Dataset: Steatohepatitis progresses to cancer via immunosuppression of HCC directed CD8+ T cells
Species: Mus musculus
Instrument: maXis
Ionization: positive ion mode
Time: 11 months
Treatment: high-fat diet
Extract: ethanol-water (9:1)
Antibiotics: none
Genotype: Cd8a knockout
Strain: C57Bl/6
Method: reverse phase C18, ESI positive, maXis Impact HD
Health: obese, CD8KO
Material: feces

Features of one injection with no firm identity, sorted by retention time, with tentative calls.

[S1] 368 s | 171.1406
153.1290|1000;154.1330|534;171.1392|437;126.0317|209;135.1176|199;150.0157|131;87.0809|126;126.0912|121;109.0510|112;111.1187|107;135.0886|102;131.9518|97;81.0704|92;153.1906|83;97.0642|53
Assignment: Precursor loses C2H4O2 to 111.1187. By mass alone: 111.1187 C8H15+.

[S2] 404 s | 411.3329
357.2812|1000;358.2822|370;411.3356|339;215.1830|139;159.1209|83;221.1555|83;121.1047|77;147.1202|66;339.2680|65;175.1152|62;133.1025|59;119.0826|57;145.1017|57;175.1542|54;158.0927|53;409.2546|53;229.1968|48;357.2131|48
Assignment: Tentative composition C24H44NO4+. The selected precursor is its M+1 isotope peak. Estimated probability 0.74.

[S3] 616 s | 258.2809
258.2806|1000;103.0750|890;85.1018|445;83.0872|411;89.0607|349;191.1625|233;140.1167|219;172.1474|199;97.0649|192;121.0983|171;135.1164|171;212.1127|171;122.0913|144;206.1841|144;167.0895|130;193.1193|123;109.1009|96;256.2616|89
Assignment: By mass alone: 85.1018 C6H13+.

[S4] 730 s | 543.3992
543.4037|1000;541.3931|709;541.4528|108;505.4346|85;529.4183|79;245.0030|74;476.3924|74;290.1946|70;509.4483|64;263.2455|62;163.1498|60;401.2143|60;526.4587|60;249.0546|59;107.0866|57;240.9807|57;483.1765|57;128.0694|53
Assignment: By mass alone: 163.1498 C12H19+, 107.0866 C8H11+.

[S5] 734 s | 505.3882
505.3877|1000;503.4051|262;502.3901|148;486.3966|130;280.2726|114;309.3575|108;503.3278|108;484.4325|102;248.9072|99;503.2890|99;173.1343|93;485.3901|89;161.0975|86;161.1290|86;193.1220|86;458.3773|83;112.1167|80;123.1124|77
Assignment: By mass alone: 173.1343 C13H17+.

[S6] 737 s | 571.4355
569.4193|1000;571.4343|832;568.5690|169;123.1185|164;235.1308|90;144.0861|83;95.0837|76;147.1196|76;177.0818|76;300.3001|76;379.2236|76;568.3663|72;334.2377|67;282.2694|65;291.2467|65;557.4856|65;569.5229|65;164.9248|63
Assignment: By mass alone: 123.1185 C9H15+.

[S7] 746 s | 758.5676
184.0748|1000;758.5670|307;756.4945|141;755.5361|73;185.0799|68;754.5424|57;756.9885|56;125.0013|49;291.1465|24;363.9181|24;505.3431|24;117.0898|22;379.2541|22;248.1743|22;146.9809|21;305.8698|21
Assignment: C42H81NO8P+; most likely C42H80NO8P as [M+H]+. No structure assigned. Class: Glycerophospholipids. This scan alone may not settle the call. Estimated probability 0.91.
Peak formulas, by exact mass: m/z 758.5670 C42H81NO8P+ precursor; m/z 184.0748 C5H15NO4P+; m/z 125.0013 C2H6O4P+

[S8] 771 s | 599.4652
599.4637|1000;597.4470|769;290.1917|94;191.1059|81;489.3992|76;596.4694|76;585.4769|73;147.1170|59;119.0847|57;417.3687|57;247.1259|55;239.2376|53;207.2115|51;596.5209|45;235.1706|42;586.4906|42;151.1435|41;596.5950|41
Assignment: Ranked ion formulas (unconfirmed): C33H63N2O7+ (score 0.16, explains 61%).
